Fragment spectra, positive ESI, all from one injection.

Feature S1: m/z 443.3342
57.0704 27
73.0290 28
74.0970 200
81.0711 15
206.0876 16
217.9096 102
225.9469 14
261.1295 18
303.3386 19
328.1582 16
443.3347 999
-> The ion is C23H48NaO6+. Another ion of the same compound would help confirm this. tR 11.8 min.

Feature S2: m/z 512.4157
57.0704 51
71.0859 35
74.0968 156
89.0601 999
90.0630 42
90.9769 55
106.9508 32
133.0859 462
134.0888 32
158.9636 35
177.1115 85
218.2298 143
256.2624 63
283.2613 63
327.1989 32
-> [M+NH4]+ of C26H54O8; a weak lead is Dodecylheptaglycol, CCCCCCCCCCCCOCCOCCOCCOCCOCCOCCOCCO or something close to it. Class: Organooxygen compounds. tR 11.8 min.
Peak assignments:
  57.0704 C4H9+
  89.0601 C4H9O2+
  177.1115 C8H17O4+
Chance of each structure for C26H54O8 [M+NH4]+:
  Dodecylheptaglycol, CCCCCCCCCCCCOCCOCCOCCOCCOCCOCCOCCO 0.58
  something else 0.42

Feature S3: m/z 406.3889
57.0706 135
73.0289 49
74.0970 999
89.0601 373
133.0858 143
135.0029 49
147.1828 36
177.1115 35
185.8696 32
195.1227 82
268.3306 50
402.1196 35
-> Best ion formula, uncertain: C23H52NO4+. tR 11.8 min.
Peak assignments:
  57.0706 C4H9+
  73.0289 C3H5O2+

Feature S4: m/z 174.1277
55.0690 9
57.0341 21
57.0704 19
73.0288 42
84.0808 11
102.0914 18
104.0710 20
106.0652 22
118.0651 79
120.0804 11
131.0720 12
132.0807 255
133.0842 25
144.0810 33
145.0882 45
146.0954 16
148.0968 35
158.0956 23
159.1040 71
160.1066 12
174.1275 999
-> Likely 2,2,4-Trimethyl-1,2-dihydroquinoline, CC1=CC(C)(C)Nc2ccccc21 (C12H15N, [M+H]+). tR 11.8 min.
Peak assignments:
  57.0704 C4H9+
  84.0808 C5H10N+ (C7H6 lost)
  106.0652 C7H8N+ (C5H8 lost)
  118.0651 C8H8N+ (C4H8 lost)
  120.0804 C8H10N+ (C4H6 lost)
  132.0807 C9H10N+ (C3H6 lost)
  144.0810 C10H10N+ (C2H6 lost)
  145.0882 C10H11N+•
  159.1040 C11H13N+•
  174.1275 C12H16N+ precursor
Chance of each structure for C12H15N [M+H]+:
  2,2,4-Trimethyl-1,2-dihydroquinoline, CC1=CC(C)(C)Nc2ccccc21 0.84
  something else 0.16

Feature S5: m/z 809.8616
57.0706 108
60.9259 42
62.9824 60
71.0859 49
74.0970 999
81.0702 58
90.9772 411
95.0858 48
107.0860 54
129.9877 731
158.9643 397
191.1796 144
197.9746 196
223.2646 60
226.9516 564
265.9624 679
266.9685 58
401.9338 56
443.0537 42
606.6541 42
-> By mass alone: 107.0860 C8H11+, 81.0702 C6H9+, 74.0970 C4H12N+. tR 11.8 min.

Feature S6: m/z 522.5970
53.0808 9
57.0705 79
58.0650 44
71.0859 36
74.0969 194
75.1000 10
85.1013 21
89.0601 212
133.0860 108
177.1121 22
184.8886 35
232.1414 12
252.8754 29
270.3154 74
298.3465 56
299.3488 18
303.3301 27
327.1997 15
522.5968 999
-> The ion is C36H76N+. tR 11.8 min.
Peak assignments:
  57.0705 C4H9+
  58.0650 C3H8N+
  71.0859 C5H11+
  74.0969 C4H12N+
  85.1013 C6H13+
  270.3154 C18H40N+
  298.3465 C20H44N+
  522.5968 C36H76N+ precursor
Chance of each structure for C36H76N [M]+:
  hexadecyl-dimethyl-octadecylazanium, CCCCCCCCCCCCCCCCCC[N+](C)(C)CCCCCCCCCCCCCCCC 0.07
  diethyl(dihexadecyl)azanium, CCCCCCCCCCCCCCCC[N+](CC)(CC)CCCCCCCCCCCCCCCC 0.04
  something else 0.89

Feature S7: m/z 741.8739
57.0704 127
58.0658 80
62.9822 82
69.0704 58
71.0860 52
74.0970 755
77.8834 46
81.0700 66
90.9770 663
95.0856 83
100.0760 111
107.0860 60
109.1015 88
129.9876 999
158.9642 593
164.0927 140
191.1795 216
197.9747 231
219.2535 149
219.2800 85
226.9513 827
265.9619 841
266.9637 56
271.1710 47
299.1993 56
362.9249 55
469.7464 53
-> By mass alone: 109.1015 C8H13+, 107.0860 C8H11+, 100.0760 C5H10NO+, 95.0856 C7H11+, 81.0700 C6H9+, 74.0970 C4H12N+, 71.0860 C5H11+, 69.0704 C5H9+, 57.0704 C4H9+. tR 11.8 min.

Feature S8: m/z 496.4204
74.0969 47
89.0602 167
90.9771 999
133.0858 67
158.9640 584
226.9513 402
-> Best ion formula, uncertain: C26H58NO7+. Much of the strong signal is not assigned to this ion. tR 11.8 min.

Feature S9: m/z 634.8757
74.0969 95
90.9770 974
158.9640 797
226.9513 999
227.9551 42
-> Reads as inorganic or metal-containing ion. tR 11.8 min.

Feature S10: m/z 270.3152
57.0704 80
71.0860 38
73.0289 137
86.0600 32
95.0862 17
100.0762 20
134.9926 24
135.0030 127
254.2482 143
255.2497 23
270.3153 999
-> Best ion formula, uncertain: C18H40N+. The call may need more than this one scan. tR 11.8 min.

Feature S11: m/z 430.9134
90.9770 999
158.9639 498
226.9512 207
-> Reads as salt cluster ion (C6H6O12Na7+). tR 11.8 min.

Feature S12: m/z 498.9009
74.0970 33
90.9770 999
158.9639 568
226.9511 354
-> Reads as salt cluster ion (C7H3O10F6Na6+). tR 11.8 min.

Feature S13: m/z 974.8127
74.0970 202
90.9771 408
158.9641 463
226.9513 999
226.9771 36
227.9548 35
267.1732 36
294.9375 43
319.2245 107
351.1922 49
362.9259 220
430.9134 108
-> Reads as salt cluster ion (C14H10O24F6Na13+). tR 11.8 min.

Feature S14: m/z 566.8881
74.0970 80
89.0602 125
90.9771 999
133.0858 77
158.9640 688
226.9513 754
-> Reads as inorganic or metal-containing ion. tR 11.8 min.

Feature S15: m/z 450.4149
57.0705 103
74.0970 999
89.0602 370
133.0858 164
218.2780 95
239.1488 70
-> Best ion formula, uncertain: C25H56NO5+. tR 11.8 min.
Peak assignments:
  57.0705 C4H9+

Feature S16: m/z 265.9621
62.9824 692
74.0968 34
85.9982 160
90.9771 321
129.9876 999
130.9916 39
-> Reads as inorganic or metal-containing ion. tR 11.8 min.

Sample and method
Source given for the study: environmental samples
Mass spectrometer: Q Exactive HF
Preparation in this study: Soil extracts analysed by LC-MS/MS on a Q Exactive HF in positive mode.
Setting: forest
Material: forest soil
Method: positive mode LC-MS/MS, Q Exactive HF
Project: Tuebingen Forest Soil Meta-Metabolome
Repository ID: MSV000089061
